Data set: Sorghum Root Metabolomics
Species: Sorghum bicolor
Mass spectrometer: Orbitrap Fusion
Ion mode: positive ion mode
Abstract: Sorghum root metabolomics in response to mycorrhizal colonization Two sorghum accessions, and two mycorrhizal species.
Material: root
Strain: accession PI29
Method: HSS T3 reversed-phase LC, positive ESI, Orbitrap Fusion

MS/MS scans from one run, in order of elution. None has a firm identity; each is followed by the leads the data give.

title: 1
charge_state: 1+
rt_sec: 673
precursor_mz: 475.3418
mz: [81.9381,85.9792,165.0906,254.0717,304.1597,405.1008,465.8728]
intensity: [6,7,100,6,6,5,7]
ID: Best ion formula, uncertain: C29H47O5+. Estimated probability 0.51.
Assigned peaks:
- 165.0906: C10H13O2+

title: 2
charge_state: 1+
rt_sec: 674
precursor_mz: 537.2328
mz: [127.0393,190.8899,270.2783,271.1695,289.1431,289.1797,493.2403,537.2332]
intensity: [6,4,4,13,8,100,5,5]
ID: Best ion formula, uncertain: C27H37O11+. Estimated probability 0.81.
Assigned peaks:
- 127.0393: C6H7O3+
- 289.1431: C17H21O4+
- 289.1797: C18H25O3+
- 493.2403: C26H37O9+ loss of CO2
- 537.2332: precursor

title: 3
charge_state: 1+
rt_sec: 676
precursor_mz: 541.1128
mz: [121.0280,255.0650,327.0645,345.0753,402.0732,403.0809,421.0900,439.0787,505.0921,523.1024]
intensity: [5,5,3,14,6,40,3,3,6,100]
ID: C30H21O10+; most likely C30H20O10 as [M+H]+. No structure assigned.

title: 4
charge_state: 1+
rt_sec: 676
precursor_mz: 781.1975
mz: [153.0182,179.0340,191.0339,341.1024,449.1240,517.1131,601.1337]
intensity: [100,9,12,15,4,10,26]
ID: Best ion formula, uncertain: C38H37O18+. Estimated probability 0.69.
Assigned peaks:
- 153.0182: C7H5O4+
- 179.0340: C9H7O4+
- 191.0339: C10H7O4+
- 601.1337: C32H25O12+ loss of C6H12O6

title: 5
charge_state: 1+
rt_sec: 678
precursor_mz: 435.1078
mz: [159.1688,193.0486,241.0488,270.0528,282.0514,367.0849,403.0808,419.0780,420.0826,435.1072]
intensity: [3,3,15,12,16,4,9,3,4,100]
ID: Losses from the precursor: CH4O to 403.0808. No formula scored well. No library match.

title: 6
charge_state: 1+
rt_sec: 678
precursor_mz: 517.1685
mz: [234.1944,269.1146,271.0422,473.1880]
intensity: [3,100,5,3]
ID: Best ion formula, uncertain: C24H30NaO11+. Estimated probability 0.74.
Assigned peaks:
- 269.1146: C15H18NaO3+
- 271.0422: C9H12NaO8+

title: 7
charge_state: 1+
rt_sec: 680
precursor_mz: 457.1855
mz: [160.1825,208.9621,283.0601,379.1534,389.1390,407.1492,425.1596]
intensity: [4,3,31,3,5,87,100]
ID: The ion is C25H29O8+.

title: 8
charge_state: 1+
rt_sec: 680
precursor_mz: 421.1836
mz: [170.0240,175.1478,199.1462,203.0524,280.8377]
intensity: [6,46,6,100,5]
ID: Best ion formula, uncertain: C20H30NaO8+. Estimated probability 0.74.
Assigned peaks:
- 175.1478: C13H19+
- 203.0524: C6H12NaO6+
